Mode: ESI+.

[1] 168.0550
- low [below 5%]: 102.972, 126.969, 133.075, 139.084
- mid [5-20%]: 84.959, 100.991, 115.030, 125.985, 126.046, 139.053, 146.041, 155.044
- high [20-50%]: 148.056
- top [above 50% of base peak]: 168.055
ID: Formula: undetermined. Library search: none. Eluted at 129 s.

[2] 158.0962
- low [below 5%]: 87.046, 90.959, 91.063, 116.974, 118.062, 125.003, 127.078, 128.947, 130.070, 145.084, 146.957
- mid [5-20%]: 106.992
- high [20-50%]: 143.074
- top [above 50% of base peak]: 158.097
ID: The ion is C11H12N+. A better scan would help confirm this. Eluted at 131 s.

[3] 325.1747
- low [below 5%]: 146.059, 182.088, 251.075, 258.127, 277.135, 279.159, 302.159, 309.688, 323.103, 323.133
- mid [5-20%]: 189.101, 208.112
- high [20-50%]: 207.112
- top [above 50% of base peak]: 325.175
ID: Ion formula probably C16H25N2O5+. A better scan would help confirm this. Eluted at 132 s.

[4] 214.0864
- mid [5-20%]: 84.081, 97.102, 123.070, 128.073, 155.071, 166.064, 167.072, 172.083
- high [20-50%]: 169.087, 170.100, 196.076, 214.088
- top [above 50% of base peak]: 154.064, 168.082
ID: The ion is C13H12NO2+. A better scan would help confirm this. Eluted at 132 s.

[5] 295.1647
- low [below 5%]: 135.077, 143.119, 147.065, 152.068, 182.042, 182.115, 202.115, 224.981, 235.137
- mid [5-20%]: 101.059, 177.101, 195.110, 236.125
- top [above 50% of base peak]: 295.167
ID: The ion is C15H23N2O4+. A better scan would help confirm this. Eluted at 132 s.

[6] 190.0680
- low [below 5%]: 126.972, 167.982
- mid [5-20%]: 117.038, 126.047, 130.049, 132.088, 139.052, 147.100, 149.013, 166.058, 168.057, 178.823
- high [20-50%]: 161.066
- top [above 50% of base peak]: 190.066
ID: Formula: undetermined. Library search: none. Eluted at 140 s.

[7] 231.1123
- mid [5-20%]: 130.065 [C9H8N+ indolylmethyl (quinolinium)], 143.074 [C10H9N+•], 144.085, 146.058, 154.067, 157.087, 159.099, 184.095, 188.073, 215.089
- high [20-50%]: 168.080 [C12H10N+ (CH5NO2 lost)], 214.087 [C13H12NO2+ (NH3 lost)]
- top [above 50% of base peak]: 158.097 [C11H12N+ (C2H3NO2 lost)], 231.114 [precursor]
ID: Likely Tetrahydroharman-3-carboxylic acid, CC1NC(C(=O)O)Cc2c1[nH]c1ccccc21 (C13H14N2O2, [M+H]+). Class: Harmala alkaloids. A better scan would help confirm this. Eluted at 141 s.
Possible structures for C13H14N2O2 [M+H]+ (probability): Tetrahydroharman-3-carboxylic acid, CC1NC(C(=O)O)Cc2c1[nH]c1ccccc21: 0.80; not listed: 0.20

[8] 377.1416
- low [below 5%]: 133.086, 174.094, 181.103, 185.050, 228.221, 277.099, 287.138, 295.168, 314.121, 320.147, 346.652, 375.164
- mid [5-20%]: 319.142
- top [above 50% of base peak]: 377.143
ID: Ion formula probably C14H26NaO10+. A better scan would help confirm this. Eluted at 142 s.

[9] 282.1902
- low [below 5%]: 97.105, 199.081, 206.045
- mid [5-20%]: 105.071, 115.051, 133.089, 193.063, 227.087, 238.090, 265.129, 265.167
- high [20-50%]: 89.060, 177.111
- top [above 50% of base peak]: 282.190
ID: Ion formula probably C12H28NO6+. Eluted at 143 s.

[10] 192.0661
- low [below 5%]: 132.045, 146.009, 161.059
- mid [5-20%]: 128.052, 147.064, 192.065 [precursor]
- high [20-50%]: 174.055 [C10H8NO2+ (H2O lost)]
- top [above 50% of base peak]: 146.060 [C9H8NO+ (CH2O2 lost)]
ID: Likely (2-oxo-2,3-dihydro-1H-indol-3-yl)acetic acid, O=C(O)CC1C(O)=Nc2ccccc21 (C10H9NO3, [M+H]+). Eluted at 143 s.
Possible structures for C10H9NO3 [M+H]+ (probability): (2-oxo-2,3-dihydro-1H-indol-3-yl)acetic acid, O=C(O)CC1C(O)=Nc2ccccc21: 0.78; 4-hydroxy-1,2-dihydroquinoline-2-carboxylic acid, O=C(O)C1C=C(O)c2ccccc2N1: 0.03; not listed: 0.19

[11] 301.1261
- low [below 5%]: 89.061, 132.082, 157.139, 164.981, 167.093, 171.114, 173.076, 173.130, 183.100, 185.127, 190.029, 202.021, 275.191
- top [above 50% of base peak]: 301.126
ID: Ion formula probably C12H22NaO7+. This ion alone may not settle the call. Eluted at 144 s.

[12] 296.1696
- mid [5-20%]: 89.061, 131.073, 147.063, 191.095 [C11H13NO2+•], 269.158, 294.155
- high [20-50%]: 87.045 [C4H7O2+], 103.041, 133.088, 177.113 [C8H17O4+], 251.150 [C11H23O6+ (CH3NO lost)]
- top [above 50% of base peak]: 180.101 [C10H14NO2+], 279.143 [C12H23O7+ (NH3 lost)], 296.172 [precursor]
ID: Ion formula probably C12H26NO7+. A better scan would help confirm this. Eluted at 144 s.

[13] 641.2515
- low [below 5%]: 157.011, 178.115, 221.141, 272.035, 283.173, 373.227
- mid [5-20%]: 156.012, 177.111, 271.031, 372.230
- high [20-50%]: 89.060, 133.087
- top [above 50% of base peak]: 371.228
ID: Small ions: 89.060 C4H9O2+. Possible markers: 89.060 (polyethylene glycol unit). Formula: undetermined. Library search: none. Eluted at 147 s.

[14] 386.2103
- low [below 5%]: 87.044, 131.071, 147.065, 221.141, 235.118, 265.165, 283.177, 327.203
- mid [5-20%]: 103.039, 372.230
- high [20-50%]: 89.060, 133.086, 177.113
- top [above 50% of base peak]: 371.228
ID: Reads as magnesium adduct ion (MgC13H34N2O9+). A better scan would help confirm this. Eluted at 149 s.

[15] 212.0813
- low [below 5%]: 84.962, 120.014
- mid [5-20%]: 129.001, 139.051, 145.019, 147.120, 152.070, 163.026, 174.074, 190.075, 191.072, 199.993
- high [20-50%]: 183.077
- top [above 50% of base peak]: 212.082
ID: Ion formula probably C12H10N3O+. A better scan would help confirm this. Eluted at 149 s.

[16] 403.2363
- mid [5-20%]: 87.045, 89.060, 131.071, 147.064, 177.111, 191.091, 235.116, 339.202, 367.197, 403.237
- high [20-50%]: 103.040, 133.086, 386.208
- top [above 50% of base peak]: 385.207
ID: Reads as magnesium adduct ion (MgC14H36N4O6Na+). Eluted at 149 s.

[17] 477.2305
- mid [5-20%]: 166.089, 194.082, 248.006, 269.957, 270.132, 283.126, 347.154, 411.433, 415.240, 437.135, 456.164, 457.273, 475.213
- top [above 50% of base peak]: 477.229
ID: Ion formula probably C20H38NaO11+. This ion alone may not settle the call. Eluted at 152 s.

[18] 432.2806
- low [below 5%]: 134.089, 265.166, 327.202, 371.228, 417.259
- mid [5-20%]: 177.112 [C8H17O4+ (*CCOCCOCCOCCO)], 221.138 [C10H21O5+ (*CCOCCOCCOCCOCCO)], 416.258
- high [20-50%]: 89.060 [C4H9O2+ (*CCOCCO)], 133.086, 432.281 [precursor]
- top [above 50% of base peak]: 415.254 [C18H39O10+ (NH3 lost)]
ID: Likely Nonaethylene glycol, OCCOCCOCCOCCOCCOCCOCCOCCOCCO (C18H38O10, [M+NH4]+). Class: Organooxygen compounds. Eluted at 153 s.
Possible structures for C18H38O10 [M+NH4]+ (probability): Nonaethylene glycol, OCCOCCOCCOCCOCCOCCOCCOCCOCCO: 0.87; not listed: 0.13

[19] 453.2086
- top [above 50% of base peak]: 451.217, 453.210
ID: The ion is C18H38KO10+. This ion alone may not settle the call. Eluted at 153 s.

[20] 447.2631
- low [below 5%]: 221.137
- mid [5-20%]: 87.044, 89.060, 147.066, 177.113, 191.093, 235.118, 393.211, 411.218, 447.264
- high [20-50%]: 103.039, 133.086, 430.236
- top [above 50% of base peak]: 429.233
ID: Small ions: 103.039 C4H7O3+, 89.060 C4H9O2+, 87.044 C4H7O2+. Possible markers: 89.060 (polyethylene glycol unit). Formula: undetermined. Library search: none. Eluted at 155 s.

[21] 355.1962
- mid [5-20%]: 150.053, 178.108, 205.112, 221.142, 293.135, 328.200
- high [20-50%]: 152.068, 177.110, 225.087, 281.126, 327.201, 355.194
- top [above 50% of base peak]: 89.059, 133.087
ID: Neutral losses: CO to 327.201. Small ions: 89.059 C4H9O2+. Possible markers: 89.059 (polyethylene glycol unit). Formula: undetermined. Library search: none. Eluted at 156 s.

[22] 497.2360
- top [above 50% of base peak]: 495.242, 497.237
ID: The ion is C20H42KO11+. This ion alone may not settle the call. Eluted at 159 s.

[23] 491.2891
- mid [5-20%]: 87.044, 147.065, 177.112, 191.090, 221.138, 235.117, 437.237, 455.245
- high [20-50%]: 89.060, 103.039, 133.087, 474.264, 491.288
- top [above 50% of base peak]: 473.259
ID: Ion formula probably C28H44O5P+. The call may need more than this one scan. Eluted at 161 s.

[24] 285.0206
- low [below 5%]: 86.096, 109.044, 130.017 [C4H5ClN3+ (*Nc1ccc(Cl)nn1)], 134.091, 158.007, 170.032, 174.108, 184.087, 233.079
- mid [5-20%]: 92.049 [C6H6N+ (*c1ccc(N)cc1)], 108.046, 157.016
- high [20-50%]: 285.021 [precursor]
- top [above 50% of base peak]: 156.011 [C6H6NO2S+ (*S(=O)(=O)c1ccc(N)cc1)]
ID: Likely Sulfachloropyridazine, Nc1ccc(S(=O)(=O)Nc2ccc(Cl)nn2)cc1 (C10H9ClN4O2S, [M+H]+). Eluted at 164 s.
Possible structures for C10H9ClN4O2S [M+H]+ (probability): Sulfachloropyridazine, Nc1ccc(S(=O)(=O)Nc2ccc(Cl)nn2)cc1: 0.88; Sulfaclozine, Nc1ccc(S(=O)(=O)Nc2cncc(Cl)n2)cc1: 0.04; not listed: 0.08

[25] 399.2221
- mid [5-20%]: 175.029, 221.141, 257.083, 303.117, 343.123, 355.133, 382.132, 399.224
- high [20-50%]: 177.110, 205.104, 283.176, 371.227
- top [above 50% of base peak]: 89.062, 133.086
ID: Ion formula probably C17H35O10+. Much of the strong signal is not assigned to this ion. Eluted at 164 s.

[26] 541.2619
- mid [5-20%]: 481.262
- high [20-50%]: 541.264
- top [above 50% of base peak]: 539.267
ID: Ion formula probably C22H46KO12+. This ion alone may not settle the call. Much of the strong signal is not assigned to this ion. Eluted at 166 s.

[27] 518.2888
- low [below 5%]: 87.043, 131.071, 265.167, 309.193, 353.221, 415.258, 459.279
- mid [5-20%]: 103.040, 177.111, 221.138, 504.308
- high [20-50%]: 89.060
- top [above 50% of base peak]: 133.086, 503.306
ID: Small ions: 103.040 C4H7O3+, 89.060 C4H9O2+. Possible markers: 89.060 (polyethylene glycol unit). Formula: undetermined. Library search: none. Eluted at 168 s.

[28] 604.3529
- mid [5-20%]: 87.045 [C4H7O2+], 291.202, 305.163 [C17H23NO4+•], 351.124, 387.151 [C14H27O12+], 408.183, 505.091, 589.326, 602.270
- high [20-50%]: 89.060 [C4H9O2+], 133.085, 588.323 [C25H50NO14+ (CH4 lost)]
- top [above 50% of base peak]: 587.325 [C26H51O14+ (NH3 lost)], 604.352 [precursor]
ID: Ion formula probably C26H54NO14+. A better scan would help confirm this. Eluted at 168 s.

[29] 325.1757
- low [below 5%]: 138.065, 308.141
- mid [5-20%]: 83.086 [C6H11+], 127.095, 136.076 [C8H10NO+], 137.062, 164.072 [C9H10NO2+], 165.051 [C4H9N2O5+], 183.071, 200.090, 304.134, 325.180 [precursor]
- high [20-50%]: 182.080 [C9H12NO3+]
- top [above 50% of base peak]: 126.092 [C7H12NO+]
ID: Ion formula probably C16H25N2O5+. Eluted at 169 s.

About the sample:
Species: Homo sapiens
Acquired on: maXis impact HD
Extract: 90% ethanol-water
Method: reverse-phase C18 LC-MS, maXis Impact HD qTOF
Material: stool (fecal swab)
Project: American Gut Phase 1 - Metabolomics
